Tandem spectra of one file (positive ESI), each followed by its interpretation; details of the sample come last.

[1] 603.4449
very strong (above 50% of base peak): m/z 603.443 [C31H64NaO9+ (precursor)]
weak (below 5%): m/z 377.215 [C16H34NaO8+] 144.078 166.087 177.111 333.186 [C14H30NaO7+] 133.086
Result: Likely formula C31H64O9 ([M+Na]+, ion C31H64NaO9+). Confidence 0.78. It comes off at 9.8 min.
Possible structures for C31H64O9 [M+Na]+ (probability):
CCCCCCCCCCCCCCCOCCOCCOCCOCCOCCOCCOCCOCCO, p=0.28
CCCCCCCCCCCCCOCCOCCOCCOCCOCCOCCOCCOCCOCC, p=0.16
CCCCCCCCCCCCOCC(C)OCC(C)OCC(C)OCCOCCOCCOCCOCCO, p=0.04
not listed, p=0.52

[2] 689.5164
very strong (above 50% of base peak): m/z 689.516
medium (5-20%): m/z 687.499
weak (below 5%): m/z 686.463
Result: Tentative composition C38H74O8P+. A better scan would help confirm this. It comes off at 11.1 min.

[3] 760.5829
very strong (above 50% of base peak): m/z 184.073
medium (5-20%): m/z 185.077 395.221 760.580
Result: Likely formula C42H82NO8P ([M+H]+, ion C42H83NO8P+). Class: Glycerophospholipids. Confidence 0.89. It comes off at 10.9 min.

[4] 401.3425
very strong (above 50% of base peak): m/z 401.342 [C27H45O2+ (precursor)]
strong (20-50%): m/z 383.333 [C27H43O+ loss of H2O] 175.113 [C12H15O+] 159.117 [C12H15+]
medium (5-20%): m/z 365.320 [C27H41+ loss of 2 H2O] 384.333 157.102 [C12H13+] 163.113 [C11H15O+] 95.086 [C7H11+] 145.103 [C11H13+] 109.101 [C8H13+] 135.116 [C10H15+] 121.103 271.209 147.118 [C11H15+] 211.149 [C16H19+ loss of C11H26O2] 173.132 [C13H17+] 133.103 [C10H13+] 149.132 [C11H17+] 253.192 229.158 [C16H21O+ loss of C11H24O] 135.083 149.095 [C10H13O+] 131.086 [C10H11+] 123.117 [C9H15+] 185.131 [C14H17+] 227.179 [C17H23+ loss of C10H22O2] 366.325
Result: Likely formula C27H44O2 ([M+H]+, ion C27H45O2+). Class: Steroids and steroid derivatives. A better scan would help confirm this. Confidence 0.85. It comes off at 10.6 min.
Possible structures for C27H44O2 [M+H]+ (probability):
7-Oxocholesterol, CC(C)CCCC(C)C1CCC2C3C(=O)C=C4CC(O)CCC4(C)C3CCC12C, p=0.23
CC(C)CCCC(C)C1CCC2C3=C(C(=O)CC21C)C1(C)CC(O)CCC1CC3, p=0.06
alfacalcidol, C=C1C(=CC=C2CCCC3(C)C2CCC3C(C)CCCC(C)C)CC(O)CC1O, p=0.04
CC(C)CCCC(C)C1CCC2C3=C(C(=O)CC21C)C1(C)CCC(O)CC1CC3, p=0.04
not listed, p=0.63

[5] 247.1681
very strong (above 50% of base peak): m/z 124.088 [C6H10N3+ loss of C6H9N3]
strong (20-50%): m/z 148.088 [C8H10N3+ loss of C4H9N3]
medium (5-20%): m/z 165.114 [C8H13N4+ loss of C4H6N2] 107.061 [C6H7N2+ loss of C6H12N4] 125.090
weak (below 5%): m/z 189.114 149.092 166.118 206.141
Result: Tentative composition C12H19N6+. Confidence 0.74. It comes off at 14.2 min.

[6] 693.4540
very strong (above 50% of base peak): m/z 693.455 [C37H66NaO10+ (precursor)]
strong (20-50%): m/z 505.348
medium (5-20%): m/z 691.436 211.094 506.353 437.214 [C21H34NaO8+] 483.369
weak (below 5%): m/z 209.077 [C9H14NaO4+] 227.127
Result: Tentative composition C37H66NaO10+. It comes off at 10.8 min.

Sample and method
Source given for the study: Homo sapiens
Mass spectrometer: maXis
Preparation in this study: Dust extracts analysed by reversed-phase LC on a Bruker maXis QTOF, positive mode data-dependent MS/MS, m/z 50-2000, 16 min gradient.
Health: no asthma
Material: child mattress dust
Study: Mattress Dust
